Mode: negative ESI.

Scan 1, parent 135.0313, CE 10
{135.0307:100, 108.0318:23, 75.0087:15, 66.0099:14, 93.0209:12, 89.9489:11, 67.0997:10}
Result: Tentative composition C5H3N4O-. This spectrum alone may not be enough to confirm it. The spectrum may be mixed. It comes off at 4.5 min.

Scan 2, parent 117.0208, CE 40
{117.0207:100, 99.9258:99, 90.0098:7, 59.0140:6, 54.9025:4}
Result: Likely inorganic or metal-containing ion. The spectrum may be mixed. It comes off at 4.5 min.

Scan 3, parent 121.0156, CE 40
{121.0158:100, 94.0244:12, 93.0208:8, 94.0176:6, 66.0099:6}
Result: Tentative composition C4HN4O-. The spectrum may be mixed. It comes off at 4.5 min.

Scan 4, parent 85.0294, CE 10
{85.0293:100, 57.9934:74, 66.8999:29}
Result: Tentative composition C4H5O2-. Another ion of the same compound would help confirm this. The spectrum may be mixed. It comes off at 4.5 min.

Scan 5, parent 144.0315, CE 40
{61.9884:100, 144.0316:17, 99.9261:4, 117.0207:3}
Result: Tentative composition C6H2N5-. Some main peaks are unassigned, so the spectrum may be mixed. The spectrum may be mixed. It comes off at 4.6 min.

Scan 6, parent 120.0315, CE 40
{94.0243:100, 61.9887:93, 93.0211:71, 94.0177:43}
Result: Tentative composition C4H2N5-. Some main peaks are unassigned, so the spectrum may be mixed. It comes off at 4.6 min.

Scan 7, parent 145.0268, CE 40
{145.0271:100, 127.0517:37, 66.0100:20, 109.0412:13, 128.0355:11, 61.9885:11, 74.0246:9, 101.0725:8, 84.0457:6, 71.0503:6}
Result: By mass alone: 74.0246 C2H4NO2-. Commonly read as 74.0246 (glycinate), though other structures fit. The spectrum may be mixed. It comes off at 4.6 min.

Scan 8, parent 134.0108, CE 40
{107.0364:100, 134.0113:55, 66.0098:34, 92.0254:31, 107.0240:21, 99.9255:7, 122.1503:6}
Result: Not annotated. The spectrum may be mixed. It comes off at 4.6 min.

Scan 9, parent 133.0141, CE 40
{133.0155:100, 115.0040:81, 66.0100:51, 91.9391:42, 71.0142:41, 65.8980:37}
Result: The ion is C4H5O5-. The spectrum may be mixed. It comes off at 4.6 min.

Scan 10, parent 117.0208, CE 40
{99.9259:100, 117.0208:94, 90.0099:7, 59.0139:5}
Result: Likely inorganic or metal-containing ion. This scan alone may not settle the call. The spectrum may be mixed. It comes off at 4.6 min.

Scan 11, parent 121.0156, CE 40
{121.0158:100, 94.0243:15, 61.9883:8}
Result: Tentative composition C4HN4O-. This scan alone may not settle the call. The spectrum may be mixed. It comes off at 4.6 min.

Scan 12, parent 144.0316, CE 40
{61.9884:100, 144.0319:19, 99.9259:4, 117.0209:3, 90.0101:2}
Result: Tentative composition C6H2N5-. Some main peaks are unassigned, so the spectrum may be mixed. The spectrum may be mixed. It comes off at 4.7 min.

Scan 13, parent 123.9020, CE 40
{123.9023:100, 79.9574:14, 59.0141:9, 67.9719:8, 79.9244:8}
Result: Likely inorganic or metal-containing ion. It comes off at 4.7 min.

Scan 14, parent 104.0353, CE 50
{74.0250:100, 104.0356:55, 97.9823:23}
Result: C3H6NO3-; most likely C3H7NO3 as [M-H]-. No structure assigned. This scan alone may not settle the call. The spectrum may be mixed. It comes off at 4.7 min.
Structure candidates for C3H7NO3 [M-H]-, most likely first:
- SERINE, NC(CO)C(=O)O (23%)
- 2,3-dihydroxypropanamide, NC(=O)C(O)CO (3%)
- something else (74%)
Peaks:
- 74.0250 C2H4NO2- (CH2O lost)
- 104.0356 C3H6NO3- precursor

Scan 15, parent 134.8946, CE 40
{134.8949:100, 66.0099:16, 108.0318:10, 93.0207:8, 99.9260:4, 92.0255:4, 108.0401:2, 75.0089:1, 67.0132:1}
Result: Not annotated. It comes off at 4.7 min.

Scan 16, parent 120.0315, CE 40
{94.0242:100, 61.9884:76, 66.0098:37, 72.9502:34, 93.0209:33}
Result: Tentative composition C4H2N5-. This scan alone may not settle the call. Some main peaks are unassigned, so the spectrum may be mixed. It comes off at 4.7 min.

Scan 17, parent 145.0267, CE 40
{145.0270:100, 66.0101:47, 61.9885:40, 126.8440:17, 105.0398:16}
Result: The ion is C5HN6-. This scan alone may not settle the call. The spectrum may be mixed. It comes off at 4.7 min.

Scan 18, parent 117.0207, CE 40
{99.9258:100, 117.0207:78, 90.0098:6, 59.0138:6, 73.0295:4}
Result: Likely inorganic or metal-containing ion. The spectrum may be mixed. It comes off at 4.7 min.

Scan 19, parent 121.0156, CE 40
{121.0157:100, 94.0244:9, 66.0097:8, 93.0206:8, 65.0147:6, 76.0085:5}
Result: Tentative composition C4HN4O-. The spectrum may be mixed. It comes off at 4.7 min.
Peaks:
- 65.0147 C3HN2- (CN2O lost)
- 121.0157 C4HN4O- precursor

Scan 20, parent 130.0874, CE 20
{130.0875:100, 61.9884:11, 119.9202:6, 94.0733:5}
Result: Tentative composition C6H12NO2-. It comes off at 4.7 min.

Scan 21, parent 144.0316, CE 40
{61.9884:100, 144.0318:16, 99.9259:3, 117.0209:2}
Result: Tentative composition C6H2N5-. Some main peaks are unassigned, so the spectrum may be mixed. The spectrum may be mixed. It comes off at 4.8 min.

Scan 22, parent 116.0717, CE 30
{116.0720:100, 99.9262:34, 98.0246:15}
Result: C5H10NO2-; most likely C5H11NO2 as [M-H]-. No structure assigned. The spectrum may be mixed. It comes off at 4.8 min.

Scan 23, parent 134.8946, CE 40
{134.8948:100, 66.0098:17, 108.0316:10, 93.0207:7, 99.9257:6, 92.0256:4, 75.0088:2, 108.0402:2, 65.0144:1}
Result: No annotation. It comes off at 4.8 min.

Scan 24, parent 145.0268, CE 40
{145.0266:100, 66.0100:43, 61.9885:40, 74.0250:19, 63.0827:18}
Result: The ion is C5HN6-. This scan alone may not settle the call. It comes off at 4.8 min.

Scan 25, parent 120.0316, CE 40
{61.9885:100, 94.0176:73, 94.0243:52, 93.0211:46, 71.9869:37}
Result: Tentative composition C4H2N5-. Some main peaks are unassigned, so the spectrum may be mixed. It comes off at 4.8 min.

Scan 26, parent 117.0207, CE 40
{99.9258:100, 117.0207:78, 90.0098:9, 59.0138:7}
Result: Likely inorganic or metal-containing ion. This scan alone may not settle the call. The spectrum may be mixed. It comes off at 4.8 min.

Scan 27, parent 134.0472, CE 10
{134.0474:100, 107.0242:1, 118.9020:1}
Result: The ion is C5H4N5-. This scan alone may not settle the call. It comes off at 4.8 min.

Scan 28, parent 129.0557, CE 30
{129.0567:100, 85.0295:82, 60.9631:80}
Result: The ion is C6H9O3-. This scan alone may not settle the call. The spectrum may be mixed. It comes off at 4.8 min.
Peaks:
- 85.0295 C4H5O2- (C2H4O lost)
- 129.0567 C6H9O3- precursor

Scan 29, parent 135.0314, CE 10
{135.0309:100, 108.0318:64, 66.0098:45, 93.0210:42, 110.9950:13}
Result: The ion is C5H3N4O-. The spectrum may be mixed. It comes off at 4.9 min.

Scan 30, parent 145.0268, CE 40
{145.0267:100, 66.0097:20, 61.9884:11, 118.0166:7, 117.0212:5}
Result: The ion is C5HN6-. It comes off at 4.9 min.

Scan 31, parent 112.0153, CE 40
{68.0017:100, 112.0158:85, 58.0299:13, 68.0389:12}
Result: C3H2N3O2-; most likely C3H3N3O2 as [M-H]-. No structure assigned. The spectrum may be mixed. It comes off at 4.9 min.
Structure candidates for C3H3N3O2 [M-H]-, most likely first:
- Nitroimidazole, O=[N+]([O-])c1ncc[nH]1 (26%)
- 5-nitro-1H-imidazole, O=[N+]([O-])c1cnc[nH]1 (3%)
- something else (71%)
Peaks:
- 68.0017 C2N2O-•
- 112.0158 C3H2N3O2- precursor

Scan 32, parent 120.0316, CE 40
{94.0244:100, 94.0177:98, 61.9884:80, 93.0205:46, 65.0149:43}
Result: Tentative composition C4H2N5-. Some main peaks are unassigned, so the spectrum may be mixed. It comes off at 4.9 min.

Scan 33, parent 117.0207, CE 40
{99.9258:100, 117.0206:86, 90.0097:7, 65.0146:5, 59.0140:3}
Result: Likely inorganic or metal-containing ion. This scan alone may not settle the call. The spectrum may be mixed. It comes off at 4.9 min.

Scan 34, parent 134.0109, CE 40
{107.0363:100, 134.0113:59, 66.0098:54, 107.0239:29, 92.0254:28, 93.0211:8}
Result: Unknown. The spectrum may be mixed. It comes off at 4.9 min.

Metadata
Instrument: Thermo Orbitrap Exploris 120
Run type: pooled QC
Method: QC scan range m/z 70-160
This injection: material: Colon; chromatography: HILIC; Atlantis Premier BEH Z-HILIC Column (2.1 × 100 mm, 1.7 μm)
Dataset: Untargeted metabolomics of the colon tissues from TIGARf/f mice and TIGARf/fVil1-Cre mice
